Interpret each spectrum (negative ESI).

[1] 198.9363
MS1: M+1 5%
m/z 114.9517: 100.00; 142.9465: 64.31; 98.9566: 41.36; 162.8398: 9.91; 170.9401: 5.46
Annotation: Reads as inorganic or metal-containing ion. (p = 0.80). tR 0.5 min. Energy setting: 40.

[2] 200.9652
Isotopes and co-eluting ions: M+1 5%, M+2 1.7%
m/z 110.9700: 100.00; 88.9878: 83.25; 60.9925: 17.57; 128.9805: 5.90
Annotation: Reads as inorganic or metal-containing ion. (p = 0.80). tR 0.5 min. Energy setting: 40.

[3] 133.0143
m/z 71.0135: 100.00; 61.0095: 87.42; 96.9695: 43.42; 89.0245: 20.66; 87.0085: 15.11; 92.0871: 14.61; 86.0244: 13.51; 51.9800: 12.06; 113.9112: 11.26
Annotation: Composition C4H5O5-; not identified further. The spectrum may be mixed. tR 0.5 min. Energy setting: 40.

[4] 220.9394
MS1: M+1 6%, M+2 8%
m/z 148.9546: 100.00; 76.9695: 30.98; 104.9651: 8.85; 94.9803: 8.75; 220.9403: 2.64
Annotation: Reads as inorganic or metal-containing ion. (p = 0.80). tR 0.5 min. Energy setting: 40.

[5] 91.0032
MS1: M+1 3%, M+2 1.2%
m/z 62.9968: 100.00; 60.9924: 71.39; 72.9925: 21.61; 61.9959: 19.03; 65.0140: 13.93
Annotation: Mass differences fit H2O to 72.9925, CH2O to 60.9924. tR 0.6 min. Energy setting: 40.

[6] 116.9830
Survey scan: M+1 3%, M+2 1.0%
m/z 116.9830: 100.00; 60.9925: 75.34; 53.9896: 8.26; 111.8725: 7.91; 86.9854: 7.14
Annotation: Likely formula C3H2O5 ([M-H]-, ion C3HO5-). Class: Carboxylic acids and derivatives. (p = 0.78). tR 0.6 min. Energy setting: 40.
Chance of each structure for C3H2O5 [M-H]-: 0.27 Mesoxalic acid, O=C(O)C(=O)C(=O)O; 0.73 other
Fragment ions: 60.9925 = CHO3-; 116.9830 = precursor

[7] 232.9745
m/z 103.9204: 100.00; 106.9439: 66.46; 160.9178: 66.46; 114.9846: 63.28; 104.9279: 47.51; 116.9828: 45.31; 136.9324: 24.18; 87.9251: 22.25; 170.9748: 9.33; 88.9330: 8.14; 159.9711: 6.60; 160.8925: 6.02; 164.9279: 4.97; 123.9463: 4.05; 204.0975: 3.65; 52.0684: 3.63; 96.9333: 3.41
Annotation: Reads as inorganic or metal-containing ion. (p = 0.80) The spectrum may be mixed. tR 0.6 min. Energy setting: 40.

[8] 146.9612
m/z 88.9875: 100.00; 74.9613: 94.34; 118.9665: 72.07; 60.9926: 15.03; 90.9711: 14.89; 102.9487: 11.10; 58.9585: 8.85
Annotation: Reads as inorganic or metal-containing ion. (p = 0.80) The spectrum may be mixed. tR 0.6 min. Energy setting: 40.

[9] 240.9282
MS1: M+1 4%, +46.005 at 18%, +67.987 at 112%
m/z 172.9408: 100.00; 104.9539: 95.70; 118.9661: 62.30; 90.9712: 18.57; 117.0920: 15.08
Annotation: Reads as inorganic or metal-containing ion. (p = 0.80). tR 0.6 min. Energy setting: 40.

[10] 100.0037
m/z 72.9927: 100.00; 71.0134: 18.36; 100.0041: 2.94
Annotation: Likely formula C3H3NO3 ([M-H]-, ion C3H2NO3-). A better scan would help confirm this. (p = 0.72) The spectrum may be mixed. tR 0.7 min. Energy setting: 40.
Chance of each structure for C3H3NO3 [M-H]-: 0.11 2-cyano-2-hydroxyacetic acid, N#CC(O)C(=O)O (in silico); 0.03 4-hydroxy-2H-1,2-oxazol-5-one, O=c1o[nH]cc1O; 0.86 other
Fragment ions: 72.9927 = C2HO3-; 100.0041 = precursor

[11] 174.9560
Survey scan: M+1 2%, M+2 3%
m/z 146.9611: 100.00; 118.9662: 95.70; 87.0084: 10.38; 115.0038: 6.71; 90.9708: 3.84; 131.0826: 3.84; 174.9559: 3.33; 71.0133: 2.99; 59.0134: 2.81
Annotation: Likely calcium adduct ion: CaC3H3O6-. (p = 0.89). tR 0.9 min. Energy setting: 40.

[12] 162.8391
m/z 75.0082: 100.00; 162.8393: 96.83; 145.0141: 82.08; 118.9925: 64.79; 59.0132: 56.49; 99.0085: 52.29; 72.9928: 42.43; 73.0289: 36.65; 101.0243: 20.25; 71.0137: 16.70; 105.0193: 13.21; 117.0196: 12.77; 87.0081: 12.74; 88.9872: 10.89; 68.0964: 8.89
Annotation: No annotation. The spectrum may be mixed. tR 1.0 min. Energy setting: 40.

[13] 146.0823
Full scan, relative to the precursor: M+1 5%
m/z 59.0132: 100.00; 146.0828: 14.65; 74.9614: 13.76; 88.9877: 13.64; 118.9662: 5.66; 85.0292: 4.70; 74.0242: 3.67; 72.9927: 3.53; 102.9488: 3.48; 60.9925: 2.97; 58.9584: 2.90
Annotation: Likely formula C6H13NO3 ([M-H]-, ion C6H12NO3-). (p = 0.71). tR 1.0 min. Energy setting: 40.
Fragment ions: 59.0132 = C2H3O2-; 85.0292 = C4H5O2-; 146.0828 = precursor

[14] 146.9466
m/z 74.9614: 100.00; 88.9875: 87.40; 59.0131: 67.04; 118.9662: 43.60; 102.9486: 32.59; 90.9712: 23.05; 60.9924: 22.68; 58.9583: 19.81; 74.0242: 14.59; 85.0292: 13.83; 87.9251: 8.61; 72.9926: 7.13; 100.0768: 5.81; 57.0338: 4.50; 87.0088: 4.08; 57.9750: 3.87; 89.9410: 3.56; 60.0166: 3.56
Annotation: Unknown. tR 1.0 min. Energy setting: 40.

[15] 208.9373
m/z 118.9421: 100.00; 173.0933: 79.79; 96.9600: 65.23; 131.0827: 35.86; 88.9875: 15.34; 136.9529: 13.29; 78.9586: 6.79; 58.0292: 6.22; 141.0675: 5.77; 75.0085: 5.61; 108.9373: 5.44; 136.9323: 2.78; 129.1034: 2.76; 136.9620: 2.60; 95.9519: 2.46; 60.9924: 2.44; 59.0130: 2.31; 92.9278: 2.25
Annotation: Reads as inorganic or metal-containing ion. (p = 0.80) The spectrum may be mixed. tR 1.0 min. Energy setting: 40.

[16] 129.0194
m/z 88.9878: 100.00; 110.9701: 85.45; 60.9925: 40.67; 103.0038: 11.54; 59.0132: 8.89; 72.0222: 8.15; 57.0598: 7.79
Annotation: Ion formula probably C5H5O4-. (p = 0.58) The spectrum may be mixed. tR 1.0 min. Energy setting: 40.
Fragment ions: 59.0132 = C2H3O2-; 60.9925 = CHO3-; 88.9878 = C2HO4-; 103.0038 = C3H3O4-

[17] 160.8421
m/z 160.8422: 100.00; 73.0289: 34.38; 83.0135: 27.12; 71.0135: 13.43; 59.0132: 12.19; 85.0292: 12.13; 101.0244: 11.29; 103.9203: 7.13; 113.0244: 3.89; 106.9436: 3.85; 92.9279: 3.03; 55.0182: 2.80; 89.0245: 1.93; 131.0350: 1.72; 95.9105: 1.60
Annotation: No confident match or formula. tR 1.0 min. Energy setting: 40.

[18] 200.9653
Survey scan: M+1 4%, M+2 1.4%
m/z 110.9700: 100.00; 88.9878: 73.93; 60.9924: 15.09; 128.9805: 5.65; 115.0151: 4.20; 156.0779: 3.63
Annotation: Reads as inorganic or metal-containing ion. (p = 0.80). tR 1.0 min. Energy setting: 40.

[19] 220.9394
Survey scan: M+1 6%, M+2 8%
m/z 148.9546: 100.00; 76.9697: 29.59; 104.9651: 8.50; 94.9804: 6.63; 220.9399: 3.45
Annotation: Reads as inorganic or metal-containing ion. (p = 0.80). tR 1.1 min. Energy setting: 40.

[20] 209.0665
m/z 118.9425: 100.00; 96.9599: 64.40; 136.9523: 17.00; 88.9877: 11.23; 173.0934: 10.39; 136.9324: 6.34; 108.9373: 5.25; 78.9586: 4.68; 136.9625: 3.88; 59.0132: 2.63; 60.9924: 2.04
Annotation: Composition C7H13O7-; not identified further. Much of the strong signal is not assigned to this ion. The spectrum may be mixed. tR 1.1 min. Energy setting: 40.

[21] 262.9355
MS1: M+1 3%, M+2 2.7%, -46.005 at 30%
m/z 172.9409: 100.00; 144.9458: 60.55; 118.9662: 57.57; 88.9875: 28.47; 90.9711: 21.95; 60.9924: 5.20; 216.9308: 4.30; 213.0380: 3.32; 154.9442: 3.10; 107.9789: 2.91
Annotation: Reads as inorganic or metal-containing ion. (p = 0.80). tR 1.1 min. Energy setting: 40.

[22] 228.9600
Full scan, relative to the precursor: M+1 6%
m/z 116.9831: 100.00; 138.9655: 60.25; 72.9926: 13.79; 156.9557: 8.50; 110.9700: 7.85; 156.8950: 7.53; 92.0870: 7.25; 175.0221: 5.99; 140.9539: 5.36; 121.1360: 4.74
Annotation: Reads as inorganic or metal-containing ion. (p = 0.80). tR 1.1 min. Energy setting: 40.

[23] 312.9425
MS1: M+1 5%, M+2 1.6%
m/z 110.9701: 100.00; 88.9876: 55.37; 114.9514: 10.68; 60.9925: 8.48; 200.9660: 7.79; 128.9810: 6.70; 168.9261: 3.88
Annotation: Reads as inorganic or metal-containing ion. (p = 0.80). tR 1.1 min. Energy setting: 40.

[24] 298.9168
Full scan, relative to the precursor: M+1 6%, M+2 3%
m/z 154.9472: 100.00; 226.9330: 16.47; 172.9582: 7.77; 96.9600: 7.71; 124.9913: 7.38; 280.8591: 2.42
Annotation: Reads as inorganic or metal-containing ion. (p = 0.80). tR 1.1 min. Energy setting: 40.

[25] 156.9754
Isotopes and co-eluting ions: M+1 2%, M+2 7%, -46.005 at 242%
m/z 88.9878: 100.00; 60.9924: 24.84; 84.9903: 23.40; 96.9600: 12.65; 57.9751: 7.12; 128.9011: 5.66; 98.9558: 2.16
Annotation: Likely magnesium adduct ion: MgC5H2O3Na-. (p = 0.51). tR 1.1 min. Energy setting: 40.

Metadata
Organism: Canis lupus familiaris
Acquired on: Thermo Q Exactive Orbitrap
Preparation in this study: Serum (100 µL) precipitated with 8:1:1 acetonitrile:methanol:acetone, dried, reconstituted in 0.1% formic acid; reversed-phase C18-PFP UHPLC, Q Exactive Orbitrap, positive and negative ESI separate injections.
Material: serum
Sample: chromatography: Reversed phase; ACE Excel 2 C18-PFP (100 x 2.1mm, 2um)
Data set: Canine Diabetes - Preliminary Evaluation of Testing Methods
